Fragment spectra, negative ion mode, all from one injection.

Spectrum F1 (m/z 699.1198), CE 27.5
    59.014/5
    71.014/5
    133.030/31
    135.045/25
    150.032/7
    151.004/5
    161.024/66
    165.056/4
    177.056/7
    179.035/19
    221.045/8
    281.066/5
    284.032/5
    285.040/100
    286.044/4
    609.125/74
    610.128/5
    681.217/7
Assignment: Best ion formula, uncertain: C32H27O18-.
Peaks: m/z 609.125 C30H25O14- | m/z 285.040 C15H9O6- | m/z 281.066 C13H13O7- | m/z 221.045 C11H9O5- | m/z 179.035 C9H7O4- | m/z 177.056 C10H9O3- | m/z 165.056 C9H9O3- | m/z 161.024 C9H5O3- | m/z 135.045 C8H7O2- | m/z 133.030 C8H5O2- | m/z 71.014 C3H3O2- | m/z 59.014 C2H3O2-

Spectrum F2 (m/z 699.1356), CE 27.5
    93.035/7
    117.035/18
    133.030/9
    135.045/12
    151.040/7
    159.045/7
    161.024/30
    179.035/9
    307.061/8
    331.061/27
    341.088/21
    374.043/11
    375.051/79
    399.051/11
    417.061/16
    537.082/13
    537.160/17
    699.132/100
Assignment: Mass differences fit C6H10O5 to 537.082. Fragments with one fitting formula: 93.035 C6H5O-.

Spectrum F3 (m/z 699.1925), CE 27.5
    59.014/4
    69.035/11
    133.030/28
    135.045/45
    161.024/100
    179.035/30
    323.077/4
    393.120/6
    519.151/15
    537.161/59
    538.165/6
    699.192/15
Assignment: Best ion formula, uncertain: C34H35O16-.
Peaks: m/z 699.192 C34H35O16- (precursor) | m/z 537.161 C25H29O13- | m/z 519.151 C25H27O12- | m/z 393.120 C19H21O9- | m/z 323.077 C15H15O8- | m/z 179.035 C9H7O4- | m/z 161.024 C9H5O3- | m/z 135.045 C8H7O2- | m/z 133.030 C8H5O2- | m/z 69.035 C4H5O- | m/z 59.014 C2H3O2-

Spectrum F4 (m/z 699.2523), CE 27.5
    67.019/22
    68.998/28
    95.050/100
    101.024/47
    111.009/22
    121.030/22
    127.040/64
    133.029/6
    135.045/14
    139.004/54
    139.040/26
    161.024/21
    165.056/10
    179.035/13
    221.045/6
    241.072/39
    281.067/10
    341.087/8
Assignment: Ranked ion formulas (unconfirmed): C32H43O17- 0.55. Under C32H43O17-: fragment formulas: 341.087 C15H17O9-, 281.067 C13H13O7-, 241.072 C11H13O6-, 221.045 C11H9O5-, 179.035 C9H7O4-, 165.056 C9H9O3-, 161.024 C9H5O3-, 139.040 C7H7O3-, 135.045 C8H7O2-, 133.029 C8H5O2-, 127.040 C6H7O3-, 121.030 C7H5O2-, 111.009 C5H3O3-, 101.024 C4H5O3-, 95.050 C6H7O-, 68.998 C3HO2-, 67.019 C4H3O-. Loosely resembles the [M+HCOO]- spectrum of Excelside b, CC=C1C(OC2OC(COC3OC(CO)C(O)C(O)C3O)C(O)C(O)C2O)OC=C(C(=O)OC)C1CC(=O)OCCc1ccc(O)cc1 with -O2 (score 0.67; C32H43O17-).

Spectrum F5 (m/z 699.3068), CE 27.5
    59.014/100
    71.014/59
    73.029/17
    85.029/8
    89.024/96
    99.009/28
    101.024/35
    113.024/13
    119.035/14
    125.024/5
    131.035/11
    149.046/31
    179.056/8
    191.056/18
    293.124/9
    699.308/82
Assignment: Likely formula C30H52O18 ([M-H]-, ion C30H51O18-).
Peaks: m/z 699.308 C30H51O18- (precursor) | m/z 191.056 C7H11O6- | m/z 179.056 C6H11O6- | m/z 149.046 C5H9O5- | m/z 131.035 C5H7O4- | m/z 125.024 C6H5O3- | m/z 119.035 C4H7O4- | m/z 113.024 C5H5O3- | m/z 101.024 C4H5O3- | m/z 99.009 C4H3O3- | m/z 89.024 C3H5O3- | m/z 85.029 C4H5O2- | m/z 73.029 C3H5O2- | m/z 71.014 C3H3O2- | m/z 59.014 C2H3O2-

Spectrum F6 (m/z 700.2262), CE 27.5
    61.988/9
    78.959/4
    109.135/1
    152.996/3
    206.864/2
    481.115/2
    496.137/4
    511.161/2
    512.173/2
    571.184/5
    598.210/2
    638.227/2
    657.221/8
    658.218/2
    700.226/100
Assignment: Mass differences fit C2H2O to 658.218, HNCO to 657.221, C5H7NO3 to 571.184.

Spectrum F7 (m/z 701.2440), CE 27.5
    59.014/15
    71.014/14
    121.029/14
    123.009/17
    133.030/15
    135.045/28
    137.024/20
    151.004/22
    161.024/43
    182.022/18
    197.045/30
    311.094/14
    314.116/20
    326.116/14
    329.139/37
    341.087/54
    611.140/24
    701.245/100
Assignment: Likely formula C35H42O15 ([M-H]-, ion C35H41O15-).
Peaks: m/z 701.245 C35H41O15- (precursor) | m/z 329.139 C19H21O5- | m/z 326.116 C19H18O5-• | m/z 314.116 C18H18O5-• | m/z 311.094 C18H15O5- | m/z 197.045 C9H9O5- | m/z 182.022 C8H6O5-• | m/z 161.024 C9H5O3- | m/z 137.024 C7H5O3- | m/z 135.045 C8H7O2- | m/z 133.030 C8H5O2- | m/z 121.029 C7H5O2- | m/z 71.014 C3H3O2- | m/z 59.014 C2H3O2-
Ranked candidates for C35H42O15 [M-H]-: COc1cc(CC2COC(c3ccc(OC4OC(COC(=O)c5cc(OC)c(O)c(OC)c5)C(O)C(O)C4O)c(OC)c3)C2CO)ccc1O (8%) | COc1cc(C2Oc3c(OC)cc(CCCO)cc3C2CO)ccc1OC1OC(COC(=O)c2cc(OC)c(O)c(OC)c2)C(O)C(O)C1O (in silico) (5%) | not listed (87%)

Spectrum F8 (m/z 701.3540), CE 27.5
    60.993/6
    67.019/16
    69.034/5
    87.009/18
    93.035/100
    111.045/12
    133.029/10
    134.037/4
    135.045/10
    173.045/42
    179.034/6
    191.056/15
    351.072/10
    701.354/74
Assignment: Ranked ion formulas (unconfirmed): C38H53O12- 0.89. The first would be C38H54O12 as [M-H]-. Under C38H53O12-: peaks explained: 351.072 C16H15O9-, 191.056 C7H11O6-, 179.034 C9H7O4-, 173.045 C7H9O5-, 135.045 C8H7O2-, 133.029 C8H5O2-, 111.045 C6H7O2-, 93.035 C6H5O-, 87.009 C3H3O3-, 69.034 C4H5O-, 67.019 C4H3O-, 60.993 CHO3-.
